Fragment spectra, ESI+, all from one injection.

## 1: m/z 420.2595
top (above 60% of base peak): [227.1279 [C12H19O4+] 385.2222 [C20H33O7+ loss of H2O + NH3] 95.0855 [C7H11+] 215.1279 [C11H19O4+] 245.1381 [C12H21O5+]]
high (25-60%): [125.0960 [C8H13O+] 213.1119 [C11H17O4+] 189.1122 [C9H17O4+] 229.1433 [C12H21O4+] 109.1012 [C8H13+] 97.1012 [C7H13+] 231.1225 [C11H19O5+] 83.0856 [C6H11+] 67.0546 [C5H7+] 175.0966 [C8H15O4+]]
mid (5-25%): [386.2262 111.0804 [C7H11O+] 167.0703 [C9H11O3+] 375.1550 159.1016 [C8H15O3+] 107.0856 [C8H11+] 173.1176 [C9H17O3+]]
ID: Tentative composition C20H38NO8+. RT = 239 s

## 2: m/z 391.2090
top (above 60% of base peak): [391.2090 [C20H32NaO6+ (precursor)]]
mid (5-25%): [149.0233 [C8H5O3+]]
low (below 5%): [95.0854 [C7H11+] 137.0597 151.0391 [C8H7O3+] 71.0859 [C5H11+] 81.0699 [C6H9+] 151.0751 [C9H11O2+] 373.1983 [C20H30NaO5+ loss of H2O] 167.0706 [C9H11O3+] 59.0609 57.0703 [C4H9+] 169.0860 [C9H13O3+] 167.0339 [C8H7O4+] 372.2243 93.0698 [C7H9+] 123.0801 [C8H11O+] 67.0545 [C5H7+] 109.1010 [C8H13+] 105.0697 [C8H9+] 91.0542 [C7H7+] 213.0062]
ID: Tentative composition C20H32NaO6+. Estimated probability 0.59. RT = 241 s

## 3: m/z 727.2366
top (above 60% of base peak): [389.2327 [C23H33O5+] 361.1981 [C19H30NaO5+]]
high (25-60%): [727.2364 [C38H40NaO13+ (precursor)] 392.1231 137.0603 375.2141 349.2000]
mid (5-25%): [362.2018 362.1126 121.0644 351.2159 390.2327 167.0704 [C9H11O3+] 347.1820 [C18H28NaO5+] 389.1906 [C29H25O+] 361.1057 191.0701 [C11H11O3+] 121.0285 [C7H5O2+] 151.0391 [C8H7O3+] 105.0699 [C8H9+] 365.2329 373.1978 [C20H30NaO5+]]
ID: Likely formula C38H40O13 ([M+Na]+, ion C38H40NaO13+). This scan alone may not settle the call. Estimated probability 0.82. RT = 245 s

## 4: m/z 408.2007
top (above 60% of base peak): [121.0647]
high (25-60%): [59.0608 109.1012 [C8H13+] 95.0855 [C7H11+] 372.2477 81.0700 [C6H9+]]
mid (5-25%): [125.0960 [C8H13O+] 67.0546 [C5H7+] 255.0901 93.0698 [C7H9+] 173.1177 [C9H17O3+] 107.0856 [C8H11+] 97.1012 [C7H13+] 367.1812 83.0856 [C6H11+] 133.1013 [C10H13+] 101.0710 267.1373 [C18H19O2+] 123.0804 [C8H11O+] 230.1472 137.0598 119.0855 [C9H11+]]
ID: Likely formula C21H26O7 ([M+NH4]+, ion C21H30NO7+). Estimated probability 0.82. RT = 249 s.
Possible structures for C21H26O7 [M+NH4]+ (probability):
- Salvinorin B, COC(=O)C1CC(O)C(=O)C2C1(C)CCC1C(=O)OC(c3ccoc3)CC12C: 17%
- something else: 83%

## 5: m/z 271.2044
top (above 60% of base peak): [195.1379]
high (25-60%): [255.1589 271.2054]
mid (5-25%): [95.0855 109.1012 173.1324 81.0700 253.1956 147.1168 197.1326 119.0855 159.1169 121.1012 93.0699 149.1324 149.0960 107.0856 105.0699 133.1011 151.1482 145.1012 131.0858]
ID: Tentative composition C19H27O+. Some main peaks are unassigned, so the spectrum may be mixed. RT = 248 s

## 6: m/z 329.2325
top (above 60% of base peak): [121.0284 [C7H5O2+]]
high (25-60%): [293.2104 [C18H29O3+ loss of 2 H2O] 157.1224 [C9H17O2+] 139.1117 [C9H15O+] 109.1012 [C8H13+] 71.0858 [C5H11+]]
mid (5-25%): [211.1327 [C12H19O3+] 99.0804 [C6H11O+] 95.0855 [C7H11+] 67.0546 [C5H7+] 193.1222 173.1174 [C9H17O3+] 93.0699 [C7H9+] 97.1011 [C7H13+] 81.0700 [C6H9+] 83.0856 [C6H11+] 121.1011 [C9H13+] 125.0961 [C8H13O+] 151.1118 [C10H15O+] 69.0702 [C5H9+] 81.0336 [C5H5O+] 107.0855 [C8H11+]]
ID: Likely formula C18H32O5 ([M+H]+, ion C18H33O5+). Estimated probability 0.88. RT = 244 s

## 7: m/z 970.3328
top (above 60% of base peak): [107.0491 [C7H7O+] 105.0335 [C7H5O+] 213.0909 [C14H13O2+]]
high (25-60%): [267.0859 [C13H15O6+]]
mid (5-25%): [127.0389 [C6H7O3+] 214.0944 249.0756 [C13H13O5+] 119.0491 [C8H7O+] 108.0524 106.0368]
low (below 5%): [69.0338 [C4H5O+] 95.0491 139.0388 231.0649 268.0892 111.0440]
ID: Likely formula C47H52O21 ([M+NH4]+, ion C47H56NO21+). Estimated probability 0.86. RT = 244 s

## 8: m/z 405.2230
top (above 60% of base peak): [405.2265 [C21H34NaO6+ (precursor)] 371.2429 229.1434 [C12H21O4+]]
high (25-60%): [109.1012 [C8H13+] 217.1435 [C11H21O4+] 173.1174 [C9H17O3+] 125.0960 [C8H13O+] 67.0546 [C5H7+] 97.1012 [C7H13+]]
mid (5-25%): [155.1066 [C9H15O2+] 107.0855 [C8H11+] 199.1321 [C11H19O3+] 95.0855 [C7H11+] 353.2315 81.0700 [C6H9+] 83.0856 [C6H11+] 105.0335 [C7H5O+] 373.1984 [C20H30NaO5+ loss of CH4O] 55.0547 [C4H7+] 167.0703 [C9H11O3+] 137.0597 79.0544 [C6H7+]]
ID: Likely formula C21H34O6 ([M+Na]+, ion C21H34NaO6+). Estimated probability 0.78. RT = 246 s

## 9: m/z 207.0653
top (above 60% of base peak): [207.0652 [C11H11O4+ (precursor)]]
high (25-60%): [84.9598 179.0702 [C10H11O3+ loss of CO] 164.0468 [C9H8O3+•] 147.0441 [C9H7O2+ loss of C2H4O2]]
mid (5-25%): [119.0491 [C8H7O+ loss of C3H4O3] 143.9968 151.0754 [C9H11O2+ loss of C2O2] 165.1135 91.0542 [C7H7+] 93.0698 [C7H9+] 192.0417 [C10H8O4+•] 149.0601 [C9H9O2+ loss of C2H2O2] 125.9861 147.1169 136.0520 [C8H8O2+•] 102.9703 121.0650 147.0807 148.0867 105.0698 [C8H9+] 79.0545 [C6H7+]]
ID: Likely formula C11H10O4 ([M+H]+, ion C11H11O4+). Estimated probability 0.94. RT = 247 s

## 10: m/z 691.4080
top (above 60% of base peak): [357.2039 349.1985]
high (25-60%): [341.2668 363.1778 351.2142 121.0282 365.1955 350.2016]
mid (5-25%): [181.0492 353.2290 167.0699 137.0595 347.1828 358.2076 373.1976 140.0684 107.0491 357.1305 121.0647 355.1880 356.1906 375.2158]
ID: No annotation. RT = 242 s

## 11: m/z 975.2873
top (above 60% of base peak): [105.0335 [C7H5O+]]
high (25-60%): [179.0314 [C7H8NaO4+] 107.0491 [C7H7O+] 133.0259 [C6H6NaO2+]]
mid (5-25%): [162.0287 [C7H7NaO3+•] 289.0674 [C13H14NaO6+] 135.0416 [C6H8NaO2+] 273.0728 [C13H14NaO5+] 255.0623 [C13H12NaO4+] 127.0388 [C6H7O3+] 447.1261 335.0733 [C14H16NaO8+] 541.1680 551.1511 [C27H28NaO11+] 69.0338 [C4H5O+] 430.1230 106.0368 241.0834 [C13H14NaO3+] 229.0837 [C12H14NaO3+]]
low (below 5%): [309.0936 [C13H18NaO7+] 237.0526 [C13H10NaO3+] 185.0421]
ID: Tentative composition C47H52NaO21+. Estimated probability 0.56. RT = 242 s

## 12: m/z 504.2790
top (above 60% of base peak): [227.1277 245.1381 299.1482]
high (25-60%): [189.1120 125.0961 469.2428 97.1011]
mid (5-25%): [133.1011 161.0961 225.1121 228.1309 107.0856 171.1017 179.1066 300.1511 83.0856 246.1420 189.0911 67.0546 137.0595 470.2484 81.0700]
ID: Precursor loses H2O + NH3 to 469.2428. By mass alone: 133.1011 C10H13+, 107.0856 C8H11+, 97.1011 C7H13+, 83.0856 C6H11+, 81.0700 C6H9+, 67.0546 C5H7+. Candidate ion formulas, none certain: C24H42NO10+ (90% of fragment height). RT = 249 s

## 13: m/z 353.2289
top (above 60% of base peak): [353.2296 [C18H34NaO5+ (precursor)]]
low (below 5%): [317.2100 209.1171 270.1931 288.2033 321.1108 320.0990 109.1011 [C8H13+] 185.0962 95.0855 [C7H11+] 147.1170 [C11H15+] 81.0700 [C6H9+] 271.2035 313.1793 202.1303 260.2087 121.1010 [C9H13+] 174.1358 335.2195 [C18H32NaO4+ loss of H2O] 107.0854 [C8H11+] 191.0702 200.1514]
ID: Tentatively the lipid FA 18:1;O3 (C18H34O5, [M+Na]+). This scan alone may not settle the call. Estimated probability 0.51. RT = 241 s

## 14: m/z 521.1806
top (above 60% of base peak): [121.0284 [C7H5O2+] 383.1488 [C22H23O6+]]
high (25-60%): [384.1521]
mid (5-25%): [213.0910 [C14H13O2+] 167.0703 [C9H11O3+] 229.0861 [C14H13O3+] 368.1255 [C21H20O6+•] 351.1227 [C21H19O5+] 291.1009 [C19H15O3+] 231.1012 [C14H15O3+] 107.0491 [C7H7O+] 323.1266 [C20H19O4+] 319.0960 [C20H15O4+] 263.1060 [C18H15O2+] 353.1012 [C20H17O6+] 308.1031 337.1063 [C20H17O5+] 201.0906 [C13H13O2+] 122.0316 352.1288 336.0988 307.0953 [C19H15O4+]]
ID: Likely formula C29H28O9 ([M+H]+, ion C29H29O9+). Estimated probability 0.71. RT = 242 s

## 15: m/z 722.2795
top (above 60% of base peak): [337.1066 [C20H17O5+] 369.1331 [C21H21O6+]]
high (25-60%): [391.2085 338.1107]
mid (5-25%): [319.0961 [C20H15O4+] 373.1982 351.1227 [C21H19O5+] 370.1366 389.2311 [C23H33O5+] 355.1881 [C22H27O4+] 389.1922 [C29H25O+] 309.1109 [C19H17O4+] 357.2036 291.1009 [C19H15O3+] 352.1278 392.2121 320.1012 371.1816 [C29H23+] 265.0851 [C17H13O3+] 321.1115 [C20H17O4+]]
low (below 5%): [353.2289 355.2410 [C27H31+]]
ID: Tentative composition C38H44NO13+. Estimated probability 0.54. RT = 241 s

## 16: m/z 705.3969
top (above 60% of base peak): [373.1985]
high (25-60%): [374.2018 355.1879 [C20H28NaO4+]]
mid (5-25%): [375.2119 353.1722 [C20H26NaO4+] 337.1772 [C20H26NaO3+] 356.1910 375.1551 [C22H24NaO4+] 355.2450 [C18H36NaO5+]]
low (below 5%): [349.1979 [C18H30NaO5+] 354.1759 371.1843 137.0596 376.2166 121.0648 357.2020 311.1967 331.1899]
ID: Tentative composition C40H58NaO9+. Another ion of the same compound would help confirm this. Estimated probability 0.74. RT = 239 s

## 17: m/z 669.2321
top (above 60% of base peak): [319.0962 [C20H15O4+]]
high (25-60%): [351.1228 [C21H19O5+] 320.1013 321.1121 [C20H17O4+]]
mid (5-25%): [121.0284 [C7H5O2+] 291.1006 [C19H15O3+] 309.1114 [C19H17O4+] 352.1282 339.1561 119.0492 [C8H7O+] 301.0852 [C20H13O3+] 290.0926 [C19H14O3+•] 191.0701 [C11H11O3+] 289.0854 [C19H13O3+] 353.1730 [C22H25O4+] 273.0904 [C19H13O2+] 167.0703 [C9H11O3+] 276.0778 322.1169 277.0842 [C18H13O3+] 304.0724 151.0755 [C9H11O2+]]
ID: Tentative composition C38H37O11+. Estimated probability 0.67. RT = 240 s

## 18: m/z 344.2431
top (above 60% of base peak): [169.0860 [C9H13O3+] 151.0754 [C9H11O2+] 105.0699 [C8H9+]]
high (25-60%): [291.1949 [C18H27O3+ loss of 2 H2O + NH3] 123.0804 [C8H11O+] 95.0855 [C7H11+] 81.0701 [C6H9+] 313.1063 93.0699 [C7H9+]]
mid (5-25%): [107.0491 [C7H7O+] 121.0284 [C7H5O2+] 133.0648 [C9H9O+] 273.1845 [C18H25O2+ loss of H9NO3] 67.0546 [C5H7+] 121.0648 121.1011 [C9H13+] 107.0855 [C8H11+] 79.0544 [C6H7+] 119.0855 [C9H11+] 91.0542 [C7H7+] 109.1012 [C8H13+] 97.0648 [C6H9O+]]
ID: Likely formula C18H30O5 ([M+NH4]+, ion C18H34NO5+). This scan alone may not settle the call. Estimated probability 0.85. RT = 246 s

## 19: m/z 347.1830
top (above 60% of base peak): [347.1831 [C20H27O5+ (precursor)] 173.1173 [C9H17O3+]]
high (25-60%): [125.0960 [C8H13O+] 95.0855 [C7H11+] 189.1120 [C9H17O4+] 109.1012 [C8H13+] 97.1012 [C7H13+] 293.2104 67.0545 [C5H7+] 81.0700 [C6H9+] 107.0854 [C8H11+] 155.1065 [C9H15O2+]]
mid (5-25%): [93.0699 [C7H9+] 171.1018 [C9H15O3+] 83.0856 [C6H11+] 121.1011 [C9H13+] 267.1723 79.0543 [C6H7+] 119.0855 [C9H11+] 99.0803 [C6H11O+] 55.0547 [C4H7+] 275.1996 [C18H27O2+ loss of C2O3]]
ID: Tentative composition C20H27O5+. This scan alone may not settle the call. Estimated probability 0.79. RT = 248 s

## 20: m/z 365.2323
top (above 60% of base peak): [287.1997 [C19H27O2+ loss of C2H6O3] 285.1839 [C19H25O2+ loss of C2H8O3] 113.0960 [C7H13O+] 189.1120 [C9H17O4+] 349.2011 [C20H29O5+ loss of CH4] 121.0648 125.0960 [C8H13O+]]
high (25-60%): [173.1328 [C13H17+] 107.0855 [C8H11+] 97.1012 [C7H13+] 241.1951 [C18H25+] 279.1582 [C16H23O4+ loss of C5H10O] 303.1943 [C19H27O3+ loss of C2H6O2] 141.0909 [C8H13O2+] 95.0855 [C7H11+] 269.1895 [C19H25O+ loss of C2H8O4] 167.0702 [C9H11O3+] 81.0700 [C6H9+] 122.0680 199.1480 [C15H19+] 121.1010 [C9H13+] 259.2050 [C18H27O+]]
ID: Likely formula C21H32O5 ([M+H]+, ion C21H33O5+). Estimated probability 0.75. RT = 245 s

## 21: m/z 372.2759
top (above 60% of base peak): [187.0753 [C12H11O2+] 167.0702 [C9H11O3+]]
high (25-60%): [159.0805 [C11H11O+] 109.1012 [C8H13+] 107.0491 [C7H7O+] 219.1015 355.1882 67.0546 [C5H7+] 93.0699 [C7H9+] 131.0855 [C10H11+] 125.0961 [C8H13O+]]
mid (5-25%): [97.1012 [C7H13+] 151.0753 [C9H11O2+] 169.0867 [C9H13O3+] 107.0855 [C8H11+] 121.0283 [C7H5O2+] 79.0544 [C6H7+] 81.0700 [C6H9+] 339.1224 111.0804 [C7H11O+] 95.0855 [C7H11+] 291.1948 [C18H27O3+ loss of C2H11NO2]]
ID: Tentative composition C20H38NO5+. This scan alone may not settle the call. Estimated probability 0.68. RT = 245 s.
Possible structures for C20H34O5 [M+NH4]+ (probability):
- 13,14-dihydro-15-keto-PGF2alpha (LMFA03010027), CCCCCC(=O)CCC1C(O)CC(O)C1CC=CCCCC(=O)O: 23%
- something else: 77%

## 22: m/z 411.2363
top (above 60% of base peak): [411.2342 [C20H36NaO7+ (precursor)]]
mid (5-25%): [253.1947 [C19H25+] 371.1819 216.0753 164.0703 299.1995 95.0854 [C7H11+] 109.1012 [C8H13+] 121.0645 133.1011 [C10H13+]]
low (below 5%): [107.0856 [C8H11+] 317.2096 93.0699 [C7H9+] 81.0699 [C6H9+] 119.0854 [C9H11+] 121.1012 [C9H13+] 67.0545 [C5H7+] 59.0607 211.1475 [C16H19+] 97.1010 [C7H13+] 125.0958 [C8H13O+] 271.2050 [C19H27O+]]
ID: Likely formula C20H36O7 ([M+Na]+, ion C20H36NaO7+). This scan alone may not settle the call. Estimated probability 0.86. RT = 250 s

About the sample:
Source: Mus musculus
Mass spectrometer: Q Exactive
Study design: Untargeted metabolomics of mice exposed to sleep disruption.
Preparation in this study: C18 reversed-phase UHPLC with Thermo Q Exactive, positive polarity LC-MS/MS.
Strain: C57BL/6N
Treatment: sleep disruption (group not specified)
Method: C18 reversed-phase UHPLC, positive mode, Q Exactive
Data set: ONR MouseStudy
